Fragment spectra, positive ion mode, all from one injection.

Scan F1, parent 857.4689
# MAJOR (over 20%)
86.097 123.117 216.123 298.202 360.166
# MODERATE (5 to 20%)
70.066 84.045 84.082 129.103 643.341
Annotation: Fragments with one fitting formula: 129.103 C6H13N2O+, 123.117 C9H15+, 86.097 C5H12N+, 84.082 C5H10N+, 84.045 C4H6NO+, 70.066 C4H8N+. Possible markers: 86.097 (leucine or isoleucine immonium). Retention time: 8.1 min.

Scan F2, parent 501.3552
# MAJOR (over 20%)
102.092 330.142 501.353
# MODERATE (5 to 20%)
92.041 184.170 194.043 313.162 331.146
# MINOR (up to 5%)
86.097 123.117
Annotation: Fragments with one fitting formula: 102.092 C5H12NO+, 86.097 C5H12N+. Retention time: 8.1 min.

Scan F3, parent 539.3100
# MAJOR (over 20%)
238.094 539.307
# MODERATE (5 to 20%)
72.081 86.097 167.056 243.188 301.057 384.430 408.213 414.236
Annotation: Fragments with one fitting formula: 86.097 C5H12N+, 72.081 C4H10N+. Possible markers: 86.097 (leucine or isoleucine immonium). Retention time: 8.1 min.

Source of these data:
Sample origin: Nostoc punctiforme
Instrument: Q Exactive
Preparation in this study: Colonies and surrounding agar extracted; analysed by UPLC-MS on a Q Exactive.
Extract: colony and surrounding agar
Strain: ATCC 29133 (PCC 73102)
Genotype: wild type
Project: Nostoc punctiforme ATCC 29133
